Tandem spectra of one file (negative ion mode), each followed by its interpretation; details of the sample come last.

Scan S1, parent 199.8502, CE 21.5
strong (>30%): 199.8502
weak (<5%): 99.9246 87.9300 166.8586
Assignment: Likely inorganic or metal-containing ion. A better scan would help confirm this. Observed at 0.7 min.

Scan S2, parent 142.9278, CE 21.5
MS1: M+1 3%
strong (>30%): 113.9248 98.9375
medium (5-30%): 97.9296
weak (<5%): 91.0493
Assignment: Likely inorganic or metal-containing ion. A better scan would help confirm this. Observed at 0.8 min.

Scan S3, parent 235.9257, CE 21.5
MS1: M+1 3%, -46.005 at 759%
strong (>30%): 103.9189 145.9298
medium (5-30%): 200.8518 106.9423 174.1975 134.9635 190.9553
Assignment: Likely inorganic or metal-containing ion. Observed at 0.8 min.

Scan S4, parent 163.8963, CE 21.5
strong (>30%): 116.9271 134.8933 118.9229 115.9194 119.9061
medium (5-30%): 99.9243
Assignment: Likely inorganic or metal-containing ion. Observed at 0.8 min.

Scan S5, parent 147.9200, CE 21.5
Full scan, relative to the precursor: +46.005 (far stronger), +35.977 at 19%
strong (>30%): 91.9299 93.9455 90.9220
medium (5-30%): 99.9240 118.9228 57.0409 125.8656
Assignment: Likely inorganic or metal-containing ion. Observed at 0.8 min.

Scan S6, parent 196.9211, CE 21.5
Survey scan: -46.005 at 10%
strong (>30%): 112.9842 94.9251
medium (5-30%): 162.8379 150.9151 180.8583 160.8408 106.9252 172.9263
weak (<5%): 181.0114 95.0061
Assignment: Likely inorganic or metal-containing ion. Observed at 0.8 min.

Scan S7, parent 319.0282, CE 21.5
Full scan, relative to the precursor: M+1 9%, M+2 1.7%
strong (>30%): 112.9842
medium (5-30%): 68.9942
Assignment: Composition C9H12NaO11-; not identified further. This ion alone may not settle the call. Observed at 0.8 min.

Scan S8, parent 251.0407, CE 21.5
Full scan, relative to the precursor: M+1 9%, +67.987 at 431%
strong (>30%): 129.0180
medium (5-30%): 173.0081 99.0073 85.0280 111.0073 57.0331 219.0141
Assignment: Composition C8H11O9-; not identified further. Observed at 0.8 min.

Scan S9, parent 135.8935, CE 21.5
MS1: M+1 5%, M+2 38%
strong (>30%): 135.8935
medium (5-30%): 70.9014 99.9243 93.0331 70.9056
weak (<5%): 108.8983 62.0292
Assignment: Likely inorganic or metal-containing ion. Observed at 0.8 min.

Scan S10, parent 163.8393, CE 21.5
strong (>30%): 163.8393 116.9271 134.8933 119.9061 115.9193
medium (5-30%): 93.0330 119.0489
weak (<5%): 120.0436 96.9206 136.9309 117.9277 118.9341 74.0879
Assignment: Likely inorganic or metal-containing ion. The spectrum may be mixed. Observed at 0.8 min.

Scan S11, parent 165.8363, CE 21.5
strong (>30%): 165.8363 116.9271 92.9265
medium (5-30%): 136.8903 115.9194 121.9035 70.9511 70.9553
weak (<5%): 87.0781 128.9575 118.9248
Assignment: Likely inorganic or metal-containing ion. The spectrum may be mixed. Observed at 0.9 min.

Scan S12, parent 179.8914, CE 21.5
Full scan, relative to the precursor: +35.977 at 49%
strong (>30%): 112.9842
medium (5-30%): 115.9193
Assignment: Likely inorganic or metal-containing ion. Observed at 0.9 min.

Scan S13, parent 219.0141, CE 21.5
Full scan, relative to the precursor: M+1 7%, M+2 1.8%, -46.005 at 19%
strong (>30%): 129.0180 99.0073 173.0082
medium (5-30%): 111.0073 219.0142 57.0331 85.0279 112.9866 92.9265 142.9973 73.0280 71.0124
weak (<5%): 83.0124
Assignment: Ion formula probably C7H7O8-. This ion alone may not settle the call. Observed at 0.9 min.

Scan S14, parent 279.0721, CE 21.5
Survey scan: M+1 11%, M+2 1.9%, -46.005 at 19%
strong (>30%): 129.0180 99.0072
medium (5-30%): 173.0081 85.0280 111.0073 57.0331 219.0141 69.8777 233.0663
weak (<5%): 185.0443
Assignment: Composition C10H15O9-; not identified further. Observed at 0.9 min.

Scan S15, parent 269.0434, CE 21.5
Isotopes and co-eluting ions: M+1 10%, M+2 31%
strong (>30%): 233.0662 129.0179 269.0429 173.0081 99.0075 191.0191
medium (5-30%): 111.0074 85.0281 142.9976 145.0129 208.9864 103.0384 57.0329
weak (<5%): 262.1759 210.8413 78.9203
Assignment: Ion formula probably C9H14ClO7-. Observed at 0.9 min.
Assigned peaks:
  269.0429: C9H14ClO7- (precursor)
  233.0662: C9H13O7- (loss of HCl)
  208.9864: C6H6ClO6- (loss of C3H8O)
  191.0191: C6H7O7- (loss of C3H7Cl)
  173.0081: C6H5O6- (loss of C3H9ClO)
  142.9976: C5H3O5-

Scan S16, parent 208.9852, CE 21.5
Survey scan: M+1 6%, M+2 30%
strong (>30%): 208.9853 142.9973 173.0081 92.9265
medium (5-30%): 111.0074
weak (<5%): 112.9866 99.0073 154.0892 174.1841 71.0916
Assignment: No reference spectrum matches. No formula scored well. Losses from the precursor: HCl to 173.0081, H3PO4 to 111.0074. Observed at 0.9 min.

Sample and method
Source: Solanum lycopersicum
Instrument: Thermo Q Exactive Plus Orbitrap
Preparation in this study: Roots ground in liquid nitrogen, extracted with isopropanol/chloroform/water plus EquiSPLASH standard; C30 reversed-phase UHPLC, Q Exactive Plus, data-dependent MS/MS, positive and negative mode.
Material: roots
Extract: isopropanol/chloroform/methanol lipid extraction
Method: C30 reversed phase, negative mode
Treatment: hypoxia (48 h waterlogging)
Strain: Moneymaker
Title: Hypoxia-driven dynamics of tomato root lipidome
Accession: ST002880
